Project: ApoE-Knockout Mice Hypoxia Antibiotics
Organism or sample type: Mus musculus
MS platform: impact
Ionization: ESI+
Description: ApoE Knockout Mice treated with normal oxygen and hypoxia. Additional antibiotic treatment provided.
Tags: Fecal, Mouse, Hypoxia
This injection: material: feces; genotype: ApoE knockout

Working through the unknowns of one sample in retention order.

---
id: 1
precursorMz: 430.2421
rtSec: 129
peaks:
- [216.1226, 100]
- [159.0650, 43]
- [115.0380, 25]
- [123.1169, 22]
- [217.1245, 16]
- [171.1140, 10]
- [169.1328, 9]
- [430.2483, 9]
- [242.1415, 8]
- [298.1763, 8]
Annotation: Ion formula probably C21H36NO8+. A better scan would help confirm this.
Annotated peaks: 115.0380 C5H7O3+; 123.1169 C9H15+; 159.0650 C7H11O4+; 216.1226 C10H18NO4+

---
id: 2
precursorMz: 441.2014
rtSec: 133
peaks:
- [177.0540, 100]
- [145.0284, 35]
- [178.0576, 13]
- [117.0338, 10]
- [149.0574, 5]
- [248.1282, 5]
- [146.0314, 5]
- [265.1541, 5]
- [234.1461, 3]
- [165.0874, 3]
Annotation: [M+H]+ of C24H28N2O6, probably Diferuloyl putrescine, COc1cc(C=CC(=O)NCCCCNC(=O)C=Cc2ccc(O)c(OC)c2)ccc1O. Likely class: Cinnamic acids and derivatives.
Annotated peaks: 117.0338 C8H5O+; 145.0284 C9H5O2+; 177.0540 C10H9O3+ feruloyl acylium; 248.1282 C14H18NO3+ (*CCCCNC(=O)C=Cc1ccc(O)c(OC)c1); 265.1541 C14H21N2O3+ (*NCCCCNC(=O)C=Cc1ccc(O)c(OC)c1)
Chance of each structure for C24H28N2O6 [M+H]+: 90% Diferuloyl putrescine, COc1cc(C=CC(=O)NCCCCNC(=O)C=Cc2ccc(O)c(OC)c2)ccc1O; 10% other

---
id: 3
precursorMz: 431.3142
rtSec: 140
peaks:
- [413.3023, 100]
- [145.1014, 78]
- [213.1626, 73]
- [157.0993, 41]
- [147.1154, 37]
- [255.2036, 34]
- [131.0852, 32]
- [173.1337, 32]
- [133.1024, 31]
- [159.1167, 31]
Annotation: Likely CC(CCCC(CO)C(=O)O)C1CCC2C3C(O)CC4CC(O)CCC4(C)C3CC(O)C12C or a close isomer (C27H46O6, [M+H-2H2O]+).

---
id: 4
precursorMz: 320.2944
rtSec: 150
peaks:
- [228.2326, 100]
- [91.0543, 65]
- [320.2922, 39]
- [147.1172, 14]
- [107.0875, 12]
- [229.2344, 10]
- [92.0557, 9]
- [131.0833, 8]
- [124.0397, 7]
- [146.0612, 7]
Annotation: Likely formula C21H37NO ([M+H]+, ion C21H38NO+). Likely class: Benzene and substituted derivatives.
Annotated peaks: 91.0543 C7H7+; 147.1172 C11H15+; 228.2326 C14H30NO+ (C7H8 lost); 320.2922 C21H38NO+ precursor

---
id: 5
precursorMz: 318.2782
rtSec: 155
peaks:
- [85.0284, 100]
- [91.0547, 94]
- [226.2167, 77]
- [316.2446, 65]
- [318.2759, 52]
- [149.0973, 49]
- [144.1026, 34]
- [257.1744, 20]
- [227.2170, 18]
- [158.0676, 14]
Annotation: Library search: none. No confident formula. Small ions: 91.0547 C7H7+, 85.0284 C4H5O2+. Often a marker: 91.0547 (benzyl or tropylium); isomers are possible.

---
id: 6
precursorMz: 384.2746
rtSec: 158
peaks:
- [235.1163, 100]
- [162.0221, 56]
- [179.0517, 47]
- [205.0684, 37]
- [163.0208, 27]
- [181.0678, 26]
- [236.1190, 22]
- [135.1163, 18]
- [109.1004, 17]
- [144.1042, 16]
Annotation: Ion formula probably C21H38NO5+. Much of the strong signal is not assigned to this ion.

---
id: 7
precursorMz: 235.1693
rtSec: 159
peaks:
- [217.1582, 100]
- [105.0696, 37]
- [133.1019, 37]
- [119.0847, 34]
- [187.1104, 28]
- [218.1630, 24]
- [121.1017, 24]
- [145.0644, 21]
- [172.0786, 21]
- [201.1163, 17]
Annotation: Likely formula C15H22O2 ([M+H]+, ion C15H23O2+).
Annotated peaks: 105.0696 C8H9+; 119.0847 C9H11+; 121.1017 C9H13+; 133.1019 C10H13+; 217.1582 C15H21O+ (H2O lost)

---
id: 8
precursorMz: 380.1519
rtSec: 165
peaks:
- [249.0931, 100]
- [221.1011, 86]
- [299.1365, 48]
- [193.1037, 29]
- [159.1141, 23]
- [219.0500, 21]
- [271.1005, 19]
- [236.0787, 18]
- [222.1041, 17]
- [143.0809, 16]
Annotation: Ion formula probably C19H26NO5S+.
